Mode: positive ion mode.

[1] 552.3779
126.055 33
183.152 197
184.149 68
211.145 558 (C11H19N2O2+)
212.139 62 (C10H18N3O2+)
227.084 42
229.155 999 (C11H21N2O3+)
230.159 113
245.151 35
255.167 40 (C8H23N4O5+)
296.232 37
306.219 90 (C17H28N3O2+)
307.221 33
324.229 123 (C17H30N3O3+)
342.244 49 (C22H32NO2+)
343.234 30
439.309 37
552.376 33 (C28H50N5O6+ (precursor))
ID: C28H50N5O6+; most likely C28H49N5O6 as [M+H]+. No structure assigned. Retention time: 3.0 min.
Structure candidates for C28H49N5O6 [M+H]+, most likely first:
CC(C)CC(N)C(=O)N1CCCC1C(=O)NC(CC(C)C)C(=O)N1CCCC1C(=O)NC(CC(C)C)C(=O)O (0.15)
CCC(C)C(N)C(=O)N1CCCC1C(=O)NC(C(=O)N1CCCC1C(=O)NC(C(=O)O)C(C)CC)C(C)CC (in silico) (0.03)
something else (0.82)

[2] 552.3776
70.064 93 (C4H8N+)
115.963 60
155.087 55 (C12H11+)
156.041 75 (C5H6N3O3+)
161.066 57 (C4H9N4O3+)
183.149 241 (C10H19N2O+)
184.157 75
211.146 766
217.120 64
229.157 999
230.161 135
261.132 60
306.222 124
315.150 58
347.202 57
351.144 77
381.154 78
389.688 62
429.142 66
459.516 80
540.521 62
552.373 80 (C28H50N5O6+ (precursor))
ID: C28H50N5O6+; most likely C28H49N5O6 as [M+H]+. No structure assigned. Retention time: 3.1 min.
Structure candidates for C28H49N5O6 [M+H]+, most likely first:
CCC(C)C(N)C(=O)N1CCCC1C(=O)NC(C(=O)N1CCCC1C(=O)NC(C(=O)O)C(C)CC)C(C)CC (in silico) (0.13)
something else (0.87)

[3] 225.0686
119.960 70
144.043 56 (C9H6NO+ loss of C4H3NO)
146.055 56
147.050 61
170.062 61 (C11H8NO+ loss of C2HNO)
171.053 68
174.985 45
179.062 999 (C12H7N2+ loss of CH2O2)
180.070 110
183.061 72
184.068 56
198.949 50
207.057 733 (C13H7N2O+ loss of H2O)
208.063 113
209.066 88
ID: [M+H]+ of C13H8N2O2; a weak lead is phenazine-1-carboxylic acid, O=C(O)c1cccc2nc3ccccc3nc12 or something close to it. Retention time: 3.3 min.
Structure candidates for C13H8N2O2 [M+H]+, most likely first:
phenazine-1-carboxylic acid, O=C(O)c1cccc2nc3ccccc3nc12 (0.41)
something else (0.59)

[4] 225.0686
104.050 59 (C7H6N+)
121.052 48
128.051 57 (C9H6N+ loss of C4H3NO2)
129.041 57
132.041 69
152.049 65 (C11H6N+ loss of C2H3NO2)
153.054 35
158.054 41
165.070 41
171.061 139
173.957 35
179.059 999 (C12H7N2+ loss of CH2O2)
180.070 80
181.070 70
183.060 82
197.072 145 (C12H9N2O+ loss of CO)
207.055 332 (C13H7N2O+ loss of H2O)
208.059 133
211.095 37
223.020 61
225.065 193 (C13H9N2O2+ (precursor))
ID: Likely phenazine-1-carboxylic acid, O=C(O)c1cccc2nc3ccccc3nc12 (C13H8N2O2, [M+H]+). A better scan would help confirm this. Retention time: 3.4 min.
Structure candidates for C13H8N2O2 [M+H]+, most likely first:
phenazine-1-carboxylic acid, O=C(O)c1cccc2nc3ccccc3nc12 (0.89)
something else (0.11)

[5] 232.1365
83.083 60
91.051 47
119.075 66
130.064 50 (C9H8N+)
144.051 50
158.057 173
159.067 999
160.078 215
162.055 285 (C9H8NO2+ loss of C5H10)
163.062 43
172.077 283 (C11H10NO+ loss of C3H8O)
173.076 70
175.062 89
184.079 105
185.071 45
186.095 283
187.094 99
191.980 47
200.101 64
214.116 56
230.168 54
232.135 522 (C14H18NO2+ (precursor))
ID: C14H18NO2+; most likely C14H17NO2 as [M+H]+. No structure assigned. A better scan would help confirm this. Retention time: 3.4 min.
Structure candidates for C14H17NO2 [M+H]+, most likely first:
1-hydroxy-2-pentylquinolin-4-one, CCCCCc1cc(=O)c2ccccc2n1O (0.41)
something else (0.59)

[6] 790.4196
120.078 75
136.074 43
155.083 106 (C7H11N2O2+)
217.138 64
229.156 506 (C11H21N2O3+)
230.155 83 (C15H20NO+)
233.128 167 (C13H17N2O2+)
245.126 59
252.139 45
261.126 115
270.147 52
286.179 333
287.185 40
337.221 46
383.229 999
384.232 267
408.193 95
505.249 52
530.298 146
531.296 41
627.350 40
790.413 231 (C41H56N7O9+ (precursor))
ID: [M+H]+ of C41H55N7O9; probably CCC(C)C(NC(=O)C1CCCN1C(=O)CNC(=O)C1CCCN1C(=O)C(Cc1ccccc1)NC(=O)C1CCCN1C(=O)C(N)Cc1ccc(O)cc1)C(=O)O or a near isomer. Retention time: 3.0 min.
Structure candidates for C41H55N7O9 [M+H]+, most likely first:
CCC(C)C(NC(=O)C1CCCN1C(=O)CNC(=O)C1CCCN1C(=O)C(Cc1ccccc1)NC(=O)C1CCCN1C(=O)C(N)Cc1ccc(O)cc1)C(=O)O (0.71)
something else (0.29)

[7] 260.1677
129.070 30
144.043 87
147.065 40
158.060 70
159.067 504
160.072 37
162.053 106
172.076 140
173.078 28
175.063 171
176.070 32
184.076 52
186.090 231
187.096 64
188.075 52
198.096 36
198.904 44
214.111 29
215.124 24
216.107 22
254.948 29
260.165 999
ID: Reads as calcium adduct ion (CaC15H26N+). Retention time: 3.4 min.

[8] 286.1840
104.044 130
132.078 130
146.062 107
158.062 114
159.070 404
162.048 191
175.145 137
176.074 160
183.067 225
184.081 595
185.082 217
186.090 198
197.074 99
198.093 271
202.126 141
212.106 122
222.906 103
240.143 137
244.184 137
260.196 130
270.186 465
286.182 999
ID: Best ion formula, uncertain: C18H24NO2+. A better scan would help confirm this. Retention time: 3.6 min.

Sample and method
Organism or sample type: Pseudomonas aeruginosa
Mass spectrometer: microTOF LC
Preparation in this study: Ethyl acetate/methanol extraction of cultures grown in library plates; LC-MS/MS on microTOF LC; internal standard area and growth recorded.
Extract: ethyl acetate/methanol
Strain: PA14
Genotype: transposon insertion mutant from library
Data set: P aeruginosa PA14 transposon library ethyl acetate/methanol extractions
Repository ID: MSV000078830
